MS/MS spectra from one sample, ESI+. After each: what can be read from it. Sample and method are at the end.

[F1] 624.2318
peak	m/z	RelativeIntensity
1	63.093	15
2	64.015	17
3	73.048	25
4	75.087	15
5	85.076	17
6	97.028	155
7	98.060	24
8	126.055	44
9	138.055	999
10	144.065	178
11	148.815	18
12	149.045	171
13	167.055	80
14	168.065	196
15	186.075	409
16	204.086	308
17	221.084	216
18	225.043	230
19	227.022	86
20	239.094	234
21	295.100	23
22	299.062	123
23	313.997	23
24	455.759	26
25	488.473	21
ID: Low-mass fragments fit 168.065 C8H10NO3+, 149.045 C5H9O5+, 144.065 C6H10NO3+, 97.028 C5H5O2+. No confident formula. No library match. Retention 4.8 min.

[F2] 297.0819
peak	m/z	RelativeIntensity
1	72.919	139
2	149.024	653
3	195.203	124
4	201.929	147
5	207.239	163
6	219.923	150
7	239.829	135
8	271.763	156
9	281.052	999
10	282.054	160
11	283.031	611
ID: Reads as siloxane background ion. (p = 0.95). Retention 4.8 min.

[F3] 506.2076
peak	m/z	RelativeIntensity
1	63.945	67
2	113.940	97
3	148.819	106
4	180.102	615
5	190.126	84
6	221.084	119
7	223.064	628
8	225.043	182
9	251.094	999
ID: Reads as siloxane background ion. (p = 0.95). Retention 4.3 min.

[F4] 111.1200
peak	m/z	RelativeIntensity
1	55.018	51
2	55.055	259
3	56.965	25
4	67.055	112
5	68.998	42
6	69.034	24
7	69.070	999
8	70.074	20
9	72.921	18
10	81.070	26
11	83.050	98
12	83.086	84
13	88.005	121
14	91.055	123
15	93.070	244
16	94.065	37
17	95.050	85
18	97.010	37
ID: No confident formula. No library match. Retention 5.5 min.

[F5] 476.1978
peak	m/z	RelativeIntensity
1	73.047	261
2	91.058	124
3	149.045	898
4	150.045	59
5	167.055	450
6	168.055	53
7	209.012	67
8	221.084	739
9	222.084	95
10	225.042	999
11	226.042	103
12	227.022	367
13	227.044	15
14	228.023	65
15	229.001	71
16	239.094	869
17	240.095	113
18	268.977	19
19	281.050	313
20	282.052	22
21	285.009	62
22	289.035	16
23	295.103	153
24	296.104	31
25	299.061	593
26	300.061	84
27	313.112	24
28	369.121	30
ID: Low-mass fragments fit 168.055 C10H6N3+, 149.045 C5H9O5+. No confident formula. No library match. Retention 4.3 min.

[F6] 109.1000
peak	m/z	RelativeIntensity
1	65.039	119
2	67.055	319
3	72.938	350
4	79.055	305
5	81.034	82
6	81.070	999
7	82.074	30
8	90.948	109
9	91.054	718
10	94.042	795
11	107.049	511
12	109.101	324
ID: Best ion formula, uncertain: C8H13+. Retention 5.0 min.

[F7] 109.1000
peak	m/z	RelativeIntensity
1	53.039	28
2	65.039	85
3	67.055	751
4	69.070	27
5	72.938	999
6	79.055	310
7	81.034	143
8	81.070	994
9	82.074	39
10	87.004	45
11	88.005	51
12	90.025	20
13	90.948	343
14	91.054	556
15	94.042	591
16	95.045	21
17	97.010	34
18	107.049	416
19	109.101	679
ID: Best ion formula, uncertain: C8H13+. Retention 4.1 min.

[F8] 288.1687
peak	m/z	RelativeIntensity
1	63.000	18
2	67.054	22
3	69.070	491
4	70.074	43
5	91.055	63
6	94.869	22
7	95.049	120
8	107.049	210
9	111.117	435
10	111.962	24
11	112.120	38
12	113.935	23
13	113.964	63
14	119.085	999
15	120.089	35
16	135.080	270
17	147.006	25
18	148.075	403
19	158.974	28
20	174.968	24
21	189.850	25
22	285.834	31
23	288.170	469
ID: Low-mass fragments fit 119.085 C9H11+, 111.117 C8H15+, 107.049 C7H7O+, 95.049 C6H7O+, 91.055 C7H7+, 69.070 C5H9+. Formula candidates: C16H22N3O2+ (76% of fragment height). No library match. Retention 5.9 min.

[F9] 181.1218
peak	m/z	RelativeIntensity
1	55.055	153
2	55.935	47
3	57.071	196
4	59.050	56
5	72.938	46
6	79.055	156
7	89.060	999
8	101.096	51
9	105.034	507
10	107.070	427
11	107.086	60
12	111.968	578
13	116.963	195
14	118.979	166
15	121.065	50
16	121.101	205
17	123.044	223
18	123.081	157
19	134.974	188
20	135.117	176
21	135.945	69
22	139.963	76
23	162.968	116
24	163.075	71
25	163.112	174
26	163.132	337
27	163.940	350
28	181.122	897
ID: Likely formula C11H16O2 ([M+H]+, ion C11H17O2+). Retention 6.2 min.

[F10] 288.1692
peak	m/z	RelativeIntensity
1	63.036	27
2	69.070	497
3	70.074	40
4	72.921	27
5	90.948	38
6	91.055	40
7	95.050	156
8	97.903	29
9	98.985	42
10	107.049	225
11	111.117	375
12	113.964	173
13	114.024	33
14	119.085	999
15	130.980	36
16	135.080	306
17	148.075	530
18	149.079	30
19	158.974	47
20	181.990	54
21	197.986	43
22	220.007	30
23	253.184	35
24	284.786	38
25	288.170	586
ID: Formula candidates: C16H22N3O2+ (64% of fragment height). The first would be C16H21N3O2 as [M+H]+. If C16H22N3O2+: fragment formulas: 148.075 C9H10NO+, 135.080 C9H11O+, 119.085 C9H11+, 111.117 C8H15+, 107.049 C7H7O+, 95.050 C6H7O+, 91.055 C7H7+, 69.070 C5H9+. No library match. Retention 4.1 min.

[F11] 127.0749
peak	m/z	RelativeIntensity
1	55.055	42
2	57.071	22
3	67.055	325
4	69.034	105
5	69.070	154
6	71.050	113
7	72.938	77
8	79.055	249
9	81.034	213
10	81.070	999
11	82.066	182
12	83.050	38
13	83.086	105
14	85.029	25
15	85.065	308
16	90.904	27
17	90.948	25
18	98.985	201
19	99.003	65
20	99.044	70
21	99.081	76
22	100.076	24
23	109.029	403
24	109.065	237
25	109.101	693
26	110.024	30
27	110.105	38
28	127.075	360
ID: Likely formula C7H10O2 ([M+H]+, ion C7H11O2+). (p = 0.86). Retention 4.5 min.
Annotated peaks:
- m/z 55.055 C4H7+
- m/z 67.055 C5H7+
- m/z 69.034 C4H5O+
- m/z 69.070 C5H9+
- m/z 71.050 C4H7O+
- m/z 79.055 C6H7+
- m/z 81.034 C5H5O+
- m/z 81.070 C6H9+
- m/z 83.086 C6H11+
- m/z 85.065 C5H9O+
- m/z 99.044 C5H7O2+
- m/z 99.081 C6H11O+
- m/z 109.065 C7H9O+
- m/z 127.075 C7H11O2+ (precursor)

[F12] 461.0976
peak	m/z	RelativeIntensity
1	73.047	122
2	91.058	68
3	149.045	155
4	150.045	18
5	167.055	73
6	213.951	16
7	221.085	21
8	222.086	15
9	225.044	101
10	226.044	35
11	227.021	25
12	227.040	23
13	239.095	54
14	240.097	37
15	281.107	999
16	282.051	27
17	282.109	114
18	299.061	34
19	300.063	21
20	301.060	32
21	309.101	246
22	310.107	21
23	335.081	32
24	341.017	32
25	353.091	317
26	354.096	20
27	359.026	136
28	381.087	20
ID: Formula candidates: C19H22N2NaO8S+ (88% of fragment height). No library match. Retention 5.3 min.

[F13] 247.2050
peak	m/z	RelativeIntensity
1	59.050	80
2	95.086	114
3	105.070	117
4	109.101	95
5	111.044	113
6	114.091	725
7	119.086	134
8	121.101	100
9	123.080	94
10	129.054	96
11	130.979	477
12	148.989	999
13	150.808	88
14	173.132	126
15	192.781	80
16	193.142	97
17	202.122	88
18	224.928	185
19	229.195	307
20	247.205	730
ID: Best ion formula, uncertain: C17H27O+. Some main peaks are unassigned, so the spectrum may be mixed. Retention 5.5 min.

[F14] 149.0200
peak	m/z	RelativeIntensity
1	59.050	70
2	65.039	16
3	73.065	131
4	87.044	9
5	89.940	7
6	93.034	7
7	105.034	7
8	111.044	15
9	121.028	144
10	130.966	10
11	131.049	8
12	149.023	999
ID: Ion formula C8H5O3+; adduct and structure open. Retention 5.1 min.

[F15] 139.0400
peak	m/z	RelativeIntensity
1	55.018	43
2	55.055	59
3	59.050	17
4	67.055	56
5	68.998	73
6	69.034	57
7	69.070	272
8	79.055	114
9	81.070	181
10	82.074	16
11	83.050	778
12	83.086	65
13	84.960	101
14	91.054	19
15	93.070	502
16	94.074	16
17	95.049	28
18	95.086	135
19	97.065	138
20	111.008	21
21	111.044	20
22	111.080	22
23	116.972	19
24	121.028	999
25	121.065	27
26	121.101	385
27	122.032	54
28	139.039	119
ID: Likely formula C7H6O3 ([M+H]+, ion C7H7O3+). (p = 0.74). Retention 5.6 min.
Annotated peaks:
- m/z 55.018 C3H3O+
- m/z 55.055 C4H7+
- m/z 67.055 C5H7+
- m/z 68.998 C3HO2+
- m/z 69.034 C4H5O+
- m/z 83.050 C5H7O+
- m/z 121.028 C7H5O2+
- m/z 139.039 C7H7O3+ (precursor)

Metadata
Listed for the study as a whole: Bacteria, Fungi
Instrument: Q Exactive Plus
Setting: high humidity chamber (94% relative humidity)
Material: building material coupon swab
Study: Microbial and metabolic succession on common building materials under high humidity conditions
